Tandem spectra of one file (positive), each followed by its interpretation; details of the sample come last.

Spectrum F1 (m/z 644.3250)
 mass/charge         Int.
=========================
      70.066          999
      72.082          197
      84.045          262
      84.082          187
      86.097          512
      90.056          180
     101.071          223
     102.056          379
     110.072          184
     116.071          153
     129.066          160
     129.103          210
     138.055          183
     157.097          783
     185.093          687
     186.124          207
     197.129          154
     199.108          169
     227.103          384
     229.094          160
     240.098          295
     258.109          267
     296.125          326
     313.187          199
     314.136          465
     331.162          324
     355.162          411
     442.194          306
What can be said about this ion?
By mass alone: 129.066 C5H9N2O2+, 116.071 C5H10NO2+, 110.072 C5H8N3+, 102.056 C4H8NO2+, 101.071 C4H9N2O+, 90.056 C3H8NO2+, 86.097 C5H12N+, 84.082 C5H10N+, 84.045 C4H6NO+, 72.082 C4H10N+, 70.066 C4H8N+. Possible markers: 110.072 (histidine immonium), 86.097 (leucine or isoleucine immonium), 84.082 (lysine or pipecolate immonium). Formula: undetermined. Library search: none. Observed at 8.3 min.

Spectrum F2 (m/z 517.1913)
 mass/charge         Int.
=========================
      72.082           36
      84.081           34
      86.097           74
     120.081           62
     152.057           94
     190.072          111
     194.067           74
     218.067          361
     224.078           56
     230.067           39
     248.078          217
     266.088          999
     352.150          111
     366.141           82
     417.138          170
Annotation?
By mass alone: 120.081 C8H10N+, 86.097 C5H12N+. Formula: undetermined. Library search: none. Observed at 8.3 min.

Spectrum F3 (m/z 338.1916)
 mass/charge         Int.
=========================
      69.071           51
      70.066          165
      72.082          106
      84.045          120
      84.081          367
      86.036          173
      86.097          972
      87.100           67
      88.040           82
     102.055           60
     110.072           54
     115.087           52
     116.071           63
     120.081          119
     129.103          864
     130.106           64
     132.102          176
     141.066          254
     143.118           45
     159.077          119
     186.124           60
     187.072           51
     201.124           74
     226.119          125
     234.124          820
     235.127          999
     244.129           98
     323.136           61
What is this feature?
By mass alone: 159.077 C6H11N2O3+, 141.066 C6H9N2O2+, 120.081 C8H10N+, 116.071 C5H10NO2+, 115.087 C5H11N2O+, 110.072 C5H8N3+, 102.055 C4H8NO2+, 88.040 C3H6NO2+, 86.097 C5H12N+, 84.081 C5H10N+, 84.045 C4H6NO+, 72.082 C4H10N+, 70.066 C4H8N+, 69.071 C5H9+. Possible markers: 86.097 (leucine or isoleucine immonium), 84.081 (lysine or pipecolate immonium), 70.066 (proline immonium). Formula: undetermined. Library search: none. Observed at 8.4 min.

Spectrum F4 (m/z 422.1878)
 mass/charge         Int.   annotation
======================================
      70.066          470     C4H8N+
      72.082          549    C4H10N+
      84.045          208    C4H6NO+
      84.081          306    C5H10N+
      86.097          999    C5H12N+
      88.040          105   C3H6NO2+
     101.072           92   C4H9N2O+
     102.056          158   C4H8NO2+
     104.053          520
     110.072          474    C5H8N3+
     116.071          196  C5H10NO2+
     126.055          296   C6H8NO2+
     129.103          361  C6H13N2O+
     133.032          316
     136.076          105   C8H10NO+
     138.055          870   C7H8NO2+
     144.066          133  C6H10NO3+
     147.113          108 C6H15N2O2+
     150.059          627
     168.066          220  C8H10NO3+
     183.113          134 C9H15N2O2+
     186.076          153  C8H12NO4+
     201.124          766 C9H17N2O3+
     204.087          223  C8H14NO5+
     226.156           91 C11H20N3O2+
     229.119          143 C10H17N2O4+
     244.166          358 C11H22N3O3+
     366.178          145 C16H27N2NaO6+•
Which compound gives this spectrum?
Best ion formula, uncertain: C18H29N3NaO7+. Another ion of the same compound would help confirm this. Estimated probability 0.76. Observed at 8.4 min.

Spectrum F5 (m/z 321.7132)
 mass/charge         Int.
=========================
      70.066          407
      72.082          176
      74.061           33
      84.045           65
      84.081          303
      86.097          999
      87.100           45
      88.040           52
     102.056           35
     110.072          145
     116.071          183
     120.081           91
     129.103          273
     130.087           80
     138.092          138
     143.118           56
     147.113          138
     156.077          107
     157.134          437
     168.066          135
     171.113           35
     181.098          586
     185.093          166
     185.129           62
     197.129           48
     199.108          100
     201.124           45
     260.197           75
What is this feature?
By mass alone: 120.081 C8H10N+, 116.071 C5H10NO2+, 110.072 C5H8N3+, 88.040 C3H6NO2+, 86.097 C5H12N+, 84.081 C5H10N+, 84.045 C4H6NO+, 72.082 C4H10N+, 70.066 C4H8N+. Possible markers: 86.097 (leucine or isoleucine immonium), 84.081 (lysine or pipecolate immonium), 70.066 (proline immonium). Formula: undetermined. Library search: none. Observed at 8.4 min.

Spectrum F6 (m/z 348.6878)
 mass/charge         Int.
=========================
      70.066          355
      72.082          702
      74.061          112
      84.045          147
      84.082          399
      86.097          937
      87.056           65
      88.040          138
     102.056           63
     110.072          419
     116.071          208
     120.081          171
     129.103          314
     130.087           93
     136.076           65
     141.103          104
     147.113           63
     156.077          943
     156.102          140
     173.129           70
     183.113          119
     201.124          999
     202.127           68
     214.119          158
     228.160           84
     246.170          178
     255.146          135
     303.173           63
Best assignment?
By mass alone: 147.113 C6H15N2O2+, 120.081 C8H10N+, 116.071 C5H10NO2+, 110.072 C5H8N3+, 102.056 C4H8NO2+, 88.040 C3H6NO2+, 87.056 C3H7N2O+, 86.097 C5H12N+, 84.082 C5H10N+, 84.045 C4H6NO+, 74.061 C3H8NO+, 72.082 C4H10N+, 70.066 C4H8N+. Possible markers: 120.081 (phenylalanine immonium), 110.072 (histidine immonium), 86.097 (leucine or isoleucine immonium). Formula: undetermined. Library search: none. Observed at 8.5 min.

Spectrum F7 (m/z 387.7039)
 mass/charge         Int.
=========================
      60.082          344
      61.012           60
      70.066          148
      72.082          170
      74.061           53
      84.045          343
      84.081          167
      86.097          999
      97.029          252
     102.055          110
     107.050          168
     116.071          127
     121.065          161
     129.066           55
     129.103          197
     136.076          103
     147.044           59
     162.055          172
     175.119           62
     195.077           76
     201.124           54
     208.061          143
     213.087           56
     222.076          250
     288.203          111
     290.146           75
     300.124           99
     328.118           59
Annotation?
By mass alone: 129.066 C5H9N2O2+, 116.071 C5H10NO2+, 107.050 C7H7O+, 102.055 C4H8NO2+, 97.029 C5H5O2+, 86.097 C5H12N+, 84.081 C5H10N+, 84.045 C4H6NO+, 74.061 C3H8NO+, 72.082 C4H10N+, 70.066 C4H8N+, 60.082 C3H10N+. Possible markers: 86.097 (leucine or isoleucine immonium), 84.081 (lysine or pipecolate immonium), 84.045 (glutamate or glutamine fragment). Formula: undetermined. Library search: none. Observed at 8.5 min.

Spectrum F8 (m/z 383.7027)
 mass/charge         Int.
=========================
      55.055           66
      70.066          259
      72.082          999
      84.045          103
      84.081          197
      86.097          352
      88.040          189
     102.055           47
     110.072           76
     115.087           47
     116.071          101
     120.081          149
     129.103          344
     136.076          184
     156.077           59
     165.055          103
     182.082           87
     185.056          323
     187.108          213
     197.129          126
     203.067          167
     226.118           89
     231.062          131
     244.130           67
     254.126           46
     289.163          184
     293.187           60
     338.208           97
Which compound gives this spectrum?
By mass alone: 156.077 C6H10N3O2+, 120.081 C8H10N+, 116.071 C5H10NO2+, 110.072 C5H8N3+, 88.040 C3H6NO2+, 86.097 C5H12N+, 84.081 C5H10N+, 84.045 C4H6NO+, 72.082 C4H10N+, 70.066 C4H8N+, 55.055 C4H7+. Possible markers: 86.097 (leucine or isoleucine immonium), 84.081 (lysine or pipecolate immonium), 70.066 (proline immonium). Formula: undetermined. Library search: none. Observed at 8.5 min.

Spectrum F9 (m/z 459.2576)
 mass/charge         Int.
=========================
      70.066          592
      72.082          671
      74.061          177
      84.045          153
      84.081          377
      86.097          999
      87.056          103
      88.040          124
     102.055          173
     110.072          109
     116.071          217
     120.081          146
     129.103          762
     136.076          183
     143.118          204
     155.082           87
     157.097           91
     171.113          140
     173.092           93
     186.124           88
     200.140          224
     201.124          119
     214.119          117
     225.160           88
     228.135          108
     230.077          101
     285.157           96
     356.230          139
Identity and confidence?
By mass alone: 173.092 C7H13N2O3+, 120.081 C8H10N+, 116.071 C5H10NO2+, 110.072 C5H8N3+, 102.055 C4H8NO2+, 88.040 C3H6NO2+, 87.056 C3H7N2O+, 86.097 C5H12N+, 84.081 C5H10N+, 84.045 C4H6NO+, 74.061 C3H8NO+, 72.082 C4H10N+, 70.066 C4H8N+. Possible markers: 86.097 (leucine or isoleucine immonium), 84.081 (lysine or pipecolate immonium), 84.045 (glutamate or glutamine fragment). Candidate ion formulas, none certain: C19H35N6O7+ 0.18. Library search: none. Observed at 8.5 min.

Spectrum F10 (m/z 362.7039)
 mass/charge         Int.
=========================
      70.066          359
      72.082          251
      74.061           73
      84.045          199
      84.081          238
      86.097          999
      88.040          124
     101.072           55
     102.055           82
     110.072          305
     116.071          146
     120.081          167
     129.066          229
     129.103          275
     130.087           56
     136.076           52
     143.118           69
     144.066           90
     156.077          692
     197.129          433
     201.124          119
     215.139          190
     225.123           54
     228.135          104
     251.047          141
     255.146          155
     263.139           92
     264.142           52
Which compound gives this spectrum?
By mass alone: 156.077 C6H10N3O2+, 144.066 C6H10NO3+, 129.066 C5H9N2O2+, 120.081 C8H10N+, 116.071 C5H10NO2+, 110.072 C5H8N3+, 102.055 C4H8NO2+, 101.072 C4H9N2O+, 88.040 C3H6NO2+, 86.097 C5H12N+, 84.081 C5H10N+, 84.045 C4H6NO+, 74.061 C3H8NO+, 72.082 C4H10N+, 70.066 C4H8N+. Possible markers: 120.081 (phenylalanine immonium), 110.072 (histidine immonium), 86.097 (leucine or isoleucine immonium). Formula: undetermined. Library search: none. Observed at 8.5 min.

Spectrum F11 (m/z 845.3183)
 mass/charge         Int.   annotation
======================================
      84.081          131    C5H10N+
     126.055           58   C6H8NO2+
     129.103          999  C6H13N2O+
     138.055          139
     144.066           50  C6H10NO3+
     168.066           52
     186.076           42
     191.118           45
     195.113          191
     240.135           77 C11H18N3O3+
     258.145          219 C11H20N3O4+
     273.145           31
     290.172          333 C12H24N3O5+
     301.140           54
     401.204           52
     419.215           37
     562.273          152
Annotation?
Best ion formula, uncertain: C31H54N6O19P+. Estimated probability 0.57. Observed at 8.6 min.
Structure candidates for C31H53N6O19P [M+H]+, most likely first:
  CC(=O)NC1C(O)OC(COP(=O)(O)O)C(O)C1OC(C)C(=O)NC(C)C(=O)NC(CCC(=O)NC(CCCCN)C(=O)NC(C)C(=O)OC(C)C(=O)O)C(=O)O (in silico): 6%
  CC(=O)NC1C(OP(=O)(O)O)OC(CO)C(O)C1OC(C)C(=O)NC(C)C(=O)NC(CCC(=O)NC(CCCCN)C(=O)NC(C)C(=O)OC(C)C(=O)O)C(=O)O (in silico): 4%
  not listed: 90%

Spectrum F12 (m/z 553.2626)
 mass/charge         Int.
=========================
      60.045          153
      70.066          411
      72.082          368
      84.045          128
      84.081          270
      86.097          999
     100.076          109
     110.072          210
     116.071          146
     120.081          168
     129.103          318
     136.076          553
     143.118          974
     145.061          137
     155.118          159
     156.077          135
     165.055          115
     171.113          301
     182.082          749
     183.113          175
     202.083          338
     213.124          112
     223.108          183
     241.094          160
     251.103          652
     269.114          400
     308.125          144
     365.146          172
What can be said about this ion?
By mass alone: 156.077 C6H10N3O2+, 145.061 C5H9N2O3+, 120.081 C8H10N+, 116.071 C5H10NO2+, 110.072 C5H8N3+, 100.076 C5H10NO+, 86.097 C5H12N+, 84.081 C5H10N+, 84.045 C4H6NO+, 72.082 C4H10N+, 70.066 C4H8N+, 60.045 C2H6NO+. Possible markers: 120.081 (phenylalanine immonium), 110.072 (histidine immonium), 84.081 (lysine or pipecolate immonium). Candidate ion formulas, none certain: C24H37N6O9+ 0.08. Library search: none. Observed at 8.6 min.

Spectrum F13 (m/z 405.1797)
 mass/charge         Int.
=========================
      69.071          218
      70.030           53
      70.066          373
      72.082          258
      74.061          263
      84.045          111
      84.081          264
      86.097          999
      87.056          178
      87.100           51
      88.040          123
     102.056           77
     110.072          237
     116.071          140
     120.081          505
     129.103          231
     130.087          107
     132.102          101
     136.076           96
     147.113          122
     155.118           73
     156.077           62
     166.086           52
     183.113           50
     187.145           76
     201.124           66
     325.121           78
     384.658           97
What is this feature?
By mass alone: 156.077 C6H10N3O2+, 147.113 C6H15N2O2+, 120.081 C8H10N+, 116.071 C5H10NO2+, 110.072 C5H8N3+, 102.056 C4H8NO2+, 88.040 C3H6NO2+, 87.056 C3H7N2O+, 86.097 C5H12N+, 84.081 C5H10N+, 84.045 C4H6NO+, 74.061 C3H8NO+, 72.082 C4H10N+, 70.066 C4H8N+, 70.030 C3H4NO+, 69.071 C5H9+. Possible markers: 120.081 (phenylalanine immonium), 110.072 (histidine immonium), 86.097 (leucine or isoleucine immonium). Formula: undetermined. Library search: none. Observed at 8.6 min.

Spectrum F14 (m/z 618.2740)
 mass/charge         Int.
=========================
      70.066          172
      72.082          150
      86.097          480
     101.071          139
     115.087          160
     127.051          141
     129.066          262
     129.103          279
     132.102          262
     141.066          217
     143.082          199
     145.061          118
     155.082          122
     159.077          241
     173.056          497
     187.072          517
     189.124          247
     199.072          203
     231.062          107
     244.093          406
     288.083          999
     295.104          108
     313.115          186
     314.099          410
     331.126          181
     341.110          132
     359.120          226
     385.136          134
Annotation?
By mass alone: 173.056 C6H9N2O4+, 159.077 C6H11N2O3+, 145.061 C5H9N2O3+, 143.082 C6H11N2O2+, 141.066 C6H9N2O2+, 129.066 C5H9N2O2+, 127.051 C5H7N2O2+, 115.087 C5H11N2O+, 101.071 C4H9N2O+, 86.097 C5H12N+, 72.082 C4H10N+, 70.066 C4H8N+. Possible markers: 86.097 (leucine or isoleucine immonium), 70.066 (proline immonium). Formula: undetermined. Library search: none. Observed at 8.6 min.

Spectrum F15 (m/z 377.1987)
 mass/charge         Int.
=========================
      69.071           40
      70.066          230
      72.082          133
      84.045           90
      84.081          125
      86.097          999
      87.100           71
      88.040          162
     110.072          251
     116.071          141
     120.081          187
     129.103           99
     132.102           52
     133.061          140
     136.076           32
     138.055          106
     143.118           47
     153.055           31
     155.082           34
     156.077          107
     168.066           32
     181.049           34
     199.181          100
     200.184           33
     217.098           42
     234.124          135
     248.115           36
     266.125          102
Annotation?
By mass alone: 156.077 C6H10N3O2+, 120.081 C8H10N+, 116.071 C5H10NO2+, 110.072 C5H8N3+, 88.040 C3H6NO2+, 86.097 C5H12N+, 84.081 C5H10N+, 84.045 C4H6NO+, 72.082 C4H10N+, 70.066 C4H8N+. Possible markers: 120.081 (phenylalanine immonium), 110.072 (histidine immonium), 86.097 (leucine or isoleucine immonium). Formula: undetermined. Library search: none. Observed at 8.7 min.

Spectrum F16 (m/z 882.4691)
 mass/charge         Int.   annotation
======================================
      70.066          999     C4H8N+
      86.097          287    C5H12N+
     115.087          280  C5H11N2O+
     141.103          189  C7H13N2O+
     147.077          612 C5H11N2O3+
     155.082          176 C7H11N2O2+
     167.082          279 C8H11N2O2+
     169.097          777 C8H13N2O2+
     185.092          291 C8H13N2O3+
     186.124          332 C8H16N3O2+
     212.103          164 C9H14N3O3+
     226.119          251 C10H16N3O3+
     237.087           99 C11H13N2O4+
     254.151          123 C12H20N3O3+
     260.161          502 C11H22N3O4+
     280.166          508 C14H22N3O3+
     281.125          145
     283.141          565
     295.141          112
     297.193           98
     298.177          349 C14H24N3O4+
     340.162          311
     351.167          100
     394.209          432
     411.236           94
     422.204          491
     439.232          109
     444.246          798
What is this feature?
Best ion formula, uncertain: C38H64N11O13+. Estimated probability 0.50. Observed at 8.7 min.

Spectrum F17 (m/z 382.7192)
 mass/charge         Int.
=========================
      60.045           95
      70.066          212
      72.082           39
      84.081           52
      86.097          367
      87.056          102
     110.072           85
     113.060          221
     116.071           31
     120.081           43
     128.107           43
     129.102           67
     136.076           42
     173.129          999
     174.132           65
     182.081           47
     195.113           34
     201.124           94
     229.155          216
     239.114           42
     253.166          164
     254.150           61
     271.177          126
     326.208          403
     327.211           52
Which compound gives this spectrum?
By mass alone: 110.072 C5H8N3+, 87.056 C3H7N2O+, 86.097 C5H12N+, 84.081 C5H10N+, 70.066 C4H8N+, 60.045 C2H6NO+. Possible markers: 86.097 (leucine or isoleucine immonium), 70.066 (proline immonium). Formula: undetermined. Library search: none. Observed at 8.7 min.

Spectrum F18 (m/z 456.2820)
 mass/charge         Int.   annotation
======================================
      70.066          999     C4H8N+
      72.082          573    C4H10N+
      84.045          108    C4H6NO+
      84.081          278    C5H10N+
      86.097          706    C5H12N+
      88.040           81   C3H6NO2+
     102.056           99   C4H8NO2+
     110.072          244    C5H8N3+
     114.067          105   C4H8N3O+
     116.071          232  C5H10NO2+
     120.081          223    C8H10N+
     129.103          316  C6H13N2O+
     136.076          127   C8H10NO+
     143.118           93  C7H15N2O+
     155.082           99 C7H11N2O2+
     156.077          104 C6H10N3O2+
     169.097          116 C8H13N2O2+
     169.134          273  C9H17N2O+
     197.129          202 C10H17N2O2+
     201.124          110 C9H17N2O3+
     229.155          501 C11H21N2O3+
     230.159          106
     254.150           90 C12H20N3O3+
     268.166          102 C13H22N3O3+
     286.177          129 C13H24N3O4+
     379.101           90
     422.161          132
     439.187          101
Which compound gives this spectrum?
Best ion formula, uncertain: C21H38N5O6+. Estimated probability 0.67. Observed at 8.7 min.

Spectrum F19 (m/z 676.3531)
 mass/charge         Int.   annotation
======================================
      70.066          308     C4H8N+
      72.082          300    C4H10N+
      74.061          218    C3H8NO+
      84.045          104    C4H6NO+
      84.082          163    C5H10N+
      86.097          515    C5H12N+
     101.072          127   C4H9N2O+
     102.056          205   C4H8NO2+
     110.072          101    C5H8N3+
     115.051          285  C4H7N2O2+
     118.087          147  C5H12NO2+
     129.103          172  C6H13N2O+
     143.118          152  C7H15N2O+
     159.077          106 C6H11N2O3+
     171.113          124 C8H15N2O2+
     173.129          109 C8H17N2O2+
     185.093          109 C8H13N2O3+
     187.072          179 C7H11N2O4+
     187.145          999 C9H19N2O2+
     201.124          190 C9H17N2O3+
     213.088          222 C9H13N2O4+
     215.140          340 C10H19N2O3+
     219.134          432 C9H19N2O4+
     231.098          246 C9H15N2O5+
     244.093          280 C9H14N3O5+
     312.156          104 C14H22N3O5+
     327.131          164
     345.141          212
Annotation?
Best ion formula, uncertain: C28H50N7O12+. Estimated probability 0.58. Observed at 8.7 min.

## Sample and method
Species: Mus musculus
Instrument: Q-Exactive
Study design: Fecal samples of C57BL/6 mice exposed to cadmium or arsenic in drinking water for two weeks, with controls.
Time: 2 weeks exposure
Medium: drinking water
Strain: C57BL/6
Method: nanoLC Q-Exactive positive DDA
Material: feces
Title: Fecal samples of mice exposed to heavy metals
